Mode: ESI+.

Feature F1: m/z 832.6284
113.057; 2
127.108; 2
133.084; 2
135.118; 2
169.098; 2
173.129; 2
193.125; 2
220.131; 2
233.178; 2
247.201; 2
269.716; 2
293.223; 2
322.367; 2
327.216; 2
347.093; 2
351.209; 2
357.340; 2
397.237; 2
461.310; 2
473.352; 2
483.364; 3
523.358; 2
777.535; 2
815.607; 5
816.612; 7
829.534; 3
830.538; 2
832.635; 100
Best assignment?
The ion is C42H90NO14+. A better scan would help confirm this. Eluted at 471 s.

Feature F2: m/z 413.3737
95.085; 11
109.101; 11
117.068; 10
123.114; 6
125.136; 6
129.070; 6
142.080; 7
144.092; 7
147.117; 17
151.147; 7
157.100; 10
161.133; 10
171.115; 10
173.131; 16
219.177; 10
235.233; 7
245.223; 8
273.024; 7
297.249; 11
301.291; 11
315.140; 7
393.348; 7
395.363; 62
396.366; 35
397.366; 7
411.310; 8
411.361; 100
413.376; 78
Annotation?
Best ion formula, uncertain: C29H49O+. A better scan would help confirm this. Eluted at 475 s.

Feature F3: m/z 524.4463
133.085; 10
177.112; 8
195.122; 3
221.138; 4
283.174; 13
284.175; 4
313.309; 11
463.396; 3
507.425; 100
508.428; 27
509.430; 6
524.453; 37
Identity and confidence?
[M+NH4]+ of C28H58O7; a weak lead is CCCCCCCCCCCCCCCCOCCOCCOCCOCCOCCOCCO or something close to it. Class: Organooxygen compounds. Confidence 0.51. Eluted at 479 s.
Structure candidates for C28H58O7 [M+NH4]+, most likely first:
- CCCCCCCCCCCCCCCCOCCOCCOCCOCCOCCOCCO: 0.51
- not listed: 0.49
Peak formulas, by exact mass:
- 283.174: C12H27O7+
- 507.425: C28H59O7+ (NH3 lost)
- 524.453: precursor

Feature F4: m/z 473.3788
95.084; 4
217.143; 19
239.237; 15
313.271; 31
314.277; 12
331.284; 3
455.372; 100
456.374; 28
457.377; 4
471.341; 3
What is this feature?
Best ion formula, uncertain: C27H53O6+. Eluted at 473 s.
Peak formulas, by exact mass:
- 217.143: C11H21O4+
- 239.237: C16H31O+
- 313.271: C19H37O3+
- 455.372: C27H51O5+ (H2O lost)

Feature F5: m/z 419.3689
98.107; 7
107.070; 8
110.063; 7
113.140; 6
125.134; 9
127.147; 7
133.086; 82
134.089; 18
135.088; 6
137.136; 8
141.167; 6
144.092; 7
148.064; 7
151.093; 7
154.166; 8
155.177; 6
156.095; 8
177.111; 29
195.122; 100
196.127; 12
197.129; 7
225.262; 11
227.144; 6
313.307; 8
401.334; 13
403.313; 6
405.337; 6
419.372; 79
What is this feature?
Likely formula C24H50O5 ([M+H]+, ion C24H51O5+). A better scan would help confirm this. Confidence 0.72. Eluted at 483 s.
Structure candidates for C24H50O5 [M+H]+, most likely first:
- 2-[2-[2-(2-hexadecoxyethoxy)ethoxy]ethoxy]ethanol, CCCCCCCCCCCCCCCCOCCOCCOCCOCCO: 0.28
- 2-[2-[2-(2-hexadecan-6-yloxyethoxy)ethoxy]ethoxy]ethanol, CCCCCCCCCCC(CCCCC)OCCOCCOCCOCCO: 0.04
- CCCCCCC(CCC(CC)CCCC)OCCOCCOCCOCCO: 0.04
- 2-[2-[2-(2-hexadecan-5-yloxyethoxy)ethoxy]ethoxy]ethanol, CCCCCCCCCCCC(CCCC)OCCOCCOCCOCCO: 0.03
- not listed: 0.61
Peak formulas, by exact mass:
- 107.070: C4H11O3+
- 127.147: C9H19+
- 155.177: C11H23+
- 195.122: C8H19O5+
- 313.307: C20H41O2+
- 419.372: precursor

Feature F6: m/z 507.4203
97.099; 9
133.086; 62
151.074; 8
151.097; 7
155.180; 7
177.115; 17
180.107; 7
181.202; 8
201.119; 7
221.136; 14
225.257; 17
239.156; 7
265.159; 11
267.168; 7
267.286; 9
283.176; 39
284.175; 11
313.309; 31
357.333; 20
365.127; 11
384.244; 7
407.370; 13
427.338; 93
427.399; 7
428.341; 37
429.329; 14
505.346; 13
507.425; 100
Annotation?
Best ion formula, uncertain: C28H59O7+. This ion alone may not settle the call. Confidence 0.79. Eluted at 480 s.
Peak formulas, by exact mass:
- 97.099: C7H13+
- 151.074: C9H11O2+
- 151.097: C6H15O4+
- 155.180: C11H23+
- 225.257: C16H33+
- 283.176: C12H27O7+
- 313.309: C20H41O2+
- 357.333: C22H45O3+
- 427.338: C25H47O5+ (C3H12O2 lost)
- 507.425: precursor

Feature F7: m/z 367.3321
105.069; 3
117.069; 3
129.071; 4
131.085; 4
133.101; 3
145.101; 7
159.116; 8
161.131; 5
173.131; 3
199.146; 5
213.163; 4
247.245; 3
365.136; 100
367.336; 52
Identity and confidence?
Best ion formula, uncertain: C27H43+. A better scan would help confirm this. Eluted at 478 s.

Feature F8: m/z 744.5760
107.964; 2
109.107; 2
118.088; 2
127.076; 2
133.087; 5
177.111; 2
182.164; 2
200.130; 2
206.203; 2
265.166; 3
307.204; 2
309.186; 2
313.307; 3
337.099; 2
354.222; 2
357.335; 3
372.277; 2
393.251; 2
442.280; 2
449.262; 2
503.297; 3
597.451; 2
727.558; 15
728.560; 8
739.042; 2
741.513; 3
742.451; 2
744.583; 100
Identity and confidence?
Best ion formula, uncertain: C38H82NO12+. A better scan would help confirm this. Confidence 0.86. Eluted at 472 s.
Peak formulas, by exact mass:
- 127.076: C7H11O2+
- 177.111: C8H17O4+
- 307.204: C22H27O+
- 313.307: C20H41O2+
- 357.335: C22H45O3+
- 372.277: C20H38NO5+
- 597.451: C31H65O10+
- 727.558: C38H79O12+ (NH3 lost)
- 744.583: precursor

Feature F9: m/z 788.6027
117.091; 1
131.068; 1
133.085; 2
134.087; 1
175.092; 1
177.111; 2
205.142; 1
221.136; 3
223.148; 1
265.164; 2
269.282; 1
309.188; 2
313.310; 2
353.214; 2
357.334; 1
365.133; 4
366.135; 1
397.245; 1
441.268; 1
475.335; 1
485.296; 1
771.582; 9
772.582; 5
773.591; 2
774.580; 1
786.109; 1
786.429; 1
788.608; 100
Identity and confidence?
Best ion formula, uncertain: C40H86NO13+. A better scan would help confirm this. Confidence 0.88. Eluted at 472 s.
Peak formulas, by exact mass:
- 117.091: C6H13O2+
- 131.068: C6H11O3+
- 133.085: C6H13O3+
- 177.111: C8H17O4+
- 205.142: C10H21O4+
- 221.136: C10H21O5+
- 223.148: C17H19+
- 265.164: C12H25O6+
- 269.282: C18H37O+
- 309.188: C14H29O7+
- 313.310: C20H41O2+
- 353.214: C16H33O8+
- 357.334: C22H45O3+
- 771.582: C40H83O13+ (NH3 lost)
- 772.582: C39H82NO13+ (CH4 lost)
- 788.608: precursor

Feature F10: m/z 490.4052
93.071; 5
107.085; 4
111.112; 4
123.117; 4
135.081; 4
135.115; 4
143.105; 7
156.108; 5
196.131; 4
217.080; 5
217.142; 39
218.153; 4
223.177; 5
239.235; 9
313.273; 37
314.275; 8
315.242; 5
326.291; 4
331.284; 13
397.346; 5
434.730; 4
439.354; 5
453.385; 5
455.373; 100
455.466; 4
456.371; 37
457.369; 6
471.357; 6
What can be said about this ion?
Best ion formula, uncertain: C27H56NO6+. Eluted at 472 s.
Peak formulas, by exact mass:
- 93.071: C7H9+
- 107.085: C8H11+
- 123.117: C9H15+
- 143.105: C8H15O2+
- 196.131: C11H18NO2+
- 217.142: C11H21O4+
- 218.153: C14H20NO+
- 239.235: C16H31O+
- 313.273: C19H37O3+
- 331.284: C19H39O4+
- 455.373: C27H51O5+ (H2O + NH3 lost)

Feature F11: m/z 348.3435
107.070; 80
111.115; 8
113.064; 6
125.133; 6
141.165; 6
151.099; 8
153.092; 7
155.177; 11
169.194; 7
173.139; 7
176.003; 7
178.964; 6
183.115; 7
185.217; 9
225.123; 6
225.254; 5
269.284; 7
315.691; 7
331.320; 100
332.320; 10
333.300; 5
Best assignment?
Likely formula C20H42O3 ([M+NH4]+, ion C20H46NO3+). A better scan would help confirm this. Confidence 0.84. Eluted at 485 s.
Structure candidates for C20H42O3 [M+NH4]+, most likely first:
- 2-(2-hexadecoxyethoxy)ethanol, CCCCCCCCCCCCCCCCOCCOCCO: 0.28
- not listed: 0.72
Peak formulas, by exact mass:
- 107.070: C4H11O3+
- 111.115: C8H15+
- 125.133: C9H17+
- 141.165: C10H21+
- 155.177: C11H23+
- 169.194: C12H25+
- 269.284: C18H37O+ (C2H9NO2 lost)
- 331.320: C20H43O3+ (NH3 lost)

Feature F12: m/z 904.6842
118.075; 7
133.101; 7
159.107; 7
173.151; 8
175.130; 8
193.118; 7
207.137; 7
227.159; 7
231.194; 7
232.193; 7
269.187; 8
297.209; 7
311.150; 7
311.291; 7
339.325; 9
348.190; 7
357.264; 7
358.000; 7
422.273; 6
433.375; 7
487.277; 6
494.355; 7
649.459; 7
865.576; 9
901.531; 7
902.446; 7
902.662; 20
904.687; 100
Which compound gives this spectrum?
Best ion formula, uncertain: C46H98NO15+. This ion alone may not settle the call. Eluted at 475 s.

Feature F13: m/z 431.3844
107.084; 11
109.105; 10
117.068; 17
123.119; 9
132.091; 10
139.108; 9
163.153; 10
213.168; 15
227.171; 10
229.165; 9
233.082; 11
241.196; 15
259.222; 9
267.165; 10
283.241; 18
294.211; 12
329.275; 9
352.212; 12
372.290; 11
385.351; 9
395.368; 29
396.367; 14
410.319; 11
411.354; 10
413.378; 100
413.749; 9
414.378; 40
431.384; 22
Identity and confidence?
Best ion formula, uncertain: C29H51O2+. Confidence 0.58. Eluted at 476 s.
Peak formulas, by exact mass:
- 107.084: C8H11+
- 117.068: C9H9+
- 395.368: C29H47+ (2 H2O lost)
- 413.378: C29H49O+ (H2O lost)
- 431.384: precursor

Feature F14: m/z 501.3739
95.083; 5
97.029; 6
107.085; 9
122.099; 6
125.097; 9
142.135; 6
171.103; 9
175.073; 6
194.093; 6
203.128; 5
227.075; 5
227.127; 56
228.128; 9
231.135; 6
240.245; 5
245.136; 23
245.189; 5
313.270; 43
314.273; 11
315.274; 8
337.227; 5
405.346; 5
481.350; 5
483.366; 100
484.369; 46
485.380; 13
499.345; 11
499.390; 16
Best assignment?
Best ion formula, uncertain: C28H53O7+. Eluted at 471 s.
Peak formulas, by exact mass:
- 95.083: C7H11+
- 97.029: C5H5O2+
- 107.085: C8H11+
- 125.097: C8H13O+
- 175.073: C11H11O2+
- 203.128: C10H19O4+
- 227.127: C12H19O4+
- 231.135: C15H19O2+
- 245.136: C12H21O5+
- 245.189: C17H25O+
- 313.270: C19H37O3+
- 483.366: C28H51O6+ (H2O lost)

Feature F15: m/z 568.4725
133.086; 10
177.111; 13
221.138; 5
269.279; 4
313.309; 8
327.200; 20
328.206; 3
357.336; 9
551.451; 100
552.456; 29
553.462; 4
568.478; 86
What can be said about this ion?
[M+NH4]+ of C30H62O8; a weak lead is CCCCCCCCCCCCCCCCOCCOCCOCCOCCOCCOCCOCCO or something close to it. Class: Organooxygen compounds. Confidence 0.51. Eluted at 478 s.
Structure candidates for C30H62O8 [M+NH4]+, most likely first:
- CCCCCCCCCCCCCCCCOCCOCCOCCOCCOCCOCCOCCO: 0.51
- CCCCCCCCC(CCCCCC)COCCOCCOCCOCCOCCOCCOCCO: 0.04
- not listed: 0.45
Peak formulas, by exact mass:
- 327.200: C14H31O8+
- 551.451: C30H63O8+ (NH3 lost)
- 568.478: precursor

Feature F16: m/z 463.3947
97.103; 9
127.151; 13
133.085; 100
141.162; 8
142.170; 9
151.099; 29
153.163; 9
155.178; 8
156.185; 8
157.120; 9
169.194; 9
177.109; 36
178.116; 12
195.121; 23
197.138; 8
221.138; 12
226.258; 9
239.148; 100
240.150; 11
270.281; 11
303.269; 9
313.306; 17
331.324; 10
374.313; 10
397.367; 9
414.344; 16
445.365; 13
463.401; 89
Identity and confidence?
Best ion formula, uncertain: C26H55O6+. A better scan would help confirm this. Confidence 0.78. Eluted at 481 s.
Structure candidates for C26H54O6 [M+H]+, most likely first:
- 2-[2-[2-[2-(2-hexadecoxyethoxy)ethoxy]ethoxy]ethoxy]ethanol, CCCCCCCCCCCCCCCCOCCOCCOCCOCCOCCO: 0.27
- CCCCCCCCCCOCCOCCOCCOCCOCCOCCCCCC: 0.07
- CCCCCCCCOCCOCCOCCOCCOCCOCCCCCCCC: 0.04
- CCCCCCCCC(CCCCCC)COCCOCCOCCOCCOCCO: 0.04
- CCCCCCCCCCCCOCCOCCOCCOCCOCCOCCCC: 0.03
- not listed: 0.55
Peak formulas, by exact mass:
- 141.162: C10H21+
- 153.163: C11H21+
- 155.178: C11H23+
- 157.120: C9H17O2+
- 169.194: C12H25+
- 195.121: C8H19O5+
- 239.148: C10H23O6+
- 313.306: C20H41O2+
- 397.367: C25H49O3+ (CH6O3 lost)
- 463.401: precursor

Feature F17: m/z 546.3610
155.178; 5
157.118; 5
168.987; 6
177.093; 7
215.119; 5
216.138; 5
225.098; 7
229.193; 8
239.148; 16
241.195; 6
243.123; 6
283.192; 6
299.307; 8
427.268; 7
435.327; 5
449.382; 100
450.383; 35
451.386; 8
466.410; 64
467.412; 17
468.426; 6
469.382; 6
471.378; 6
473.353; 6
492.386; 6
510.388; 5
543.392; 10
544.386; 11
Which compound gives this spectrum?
Best ion formula, uncertain: C25H56NO9S+. A better scan would help confirm this. Eluted at 486 s.

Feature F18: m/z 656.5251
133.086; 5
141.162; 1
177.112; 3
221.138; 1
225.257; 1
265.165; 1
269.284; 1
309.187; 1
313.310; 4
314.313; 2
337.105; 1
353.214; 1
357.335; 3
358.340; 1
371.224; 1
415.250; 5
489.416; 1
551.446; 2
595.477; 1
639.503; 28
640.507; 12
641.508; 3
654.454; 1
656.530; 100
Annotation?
Likely formula C34H70O10 ([M+NH4]+, ion C34H74NO10+). Class: Organooxygen compounds. Confidence 0.81. Eluted at 475 s.
Structure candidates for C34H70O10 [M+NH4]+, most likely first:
- CCCCCCCCCCCCCCCCOCCOCCOCCOCCOCCOCCOCCOCCOCCO: 0.51
- not listed: 0.49
Peak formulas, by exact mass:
- 225.257: C16H33+
- 265.165: C12H25O6+
- 269.284: C18H37O+
- 309.187: C14H29O7+
- 313.310: C20H41O2+
- 353.214: C16H33O8+
- 357.335: C22H45O3+
- 415.250: C18H39O10+
- 551.446: C30H63O8+
- 595.477: C32H67O9+ (C2H7NO lost)
- 639.503: C34H71O10+ (NH3 lost)
- 656.530: precursor

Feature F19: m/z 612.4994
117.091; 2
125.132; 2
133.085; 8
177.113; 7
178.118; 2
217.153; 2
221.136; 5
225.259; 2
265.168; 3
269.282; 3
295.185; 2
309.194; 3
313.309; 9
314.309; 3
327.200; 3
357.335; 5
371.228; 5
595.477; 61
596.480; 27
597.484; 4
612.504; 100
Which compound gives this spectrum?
[M+NH4]+ of C32H66O9; a weak lead is CCCCCCCCCCCCCCCCOCCOCCOCCOCCOCCOCCOCCOCCO or something close to it. Confidence 0.51. Eluted at 476 s.
Structure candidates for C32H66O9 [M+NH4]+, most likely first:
- CCCCCCCCCCCCCCCCOCCOCCOCCOCCOCCOCCOCCOCCO: 0.51
- not listed: 0.49
Peak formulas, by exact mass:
- 269.282: C18H37O+
- 313.309: C20H41O2+
- 327.200: C14H31O8+
- 371.228: C16H35O9+
- 595.477: C32H67O9+ (NH3 lost)
- 612.504: precursor

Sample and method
Sample origin: Homo sapiens
MS platform: maXis
Preparation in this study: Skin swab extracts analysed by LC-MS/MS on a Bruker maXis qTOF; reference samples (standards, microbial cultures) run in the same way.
Material: skin swab
Project: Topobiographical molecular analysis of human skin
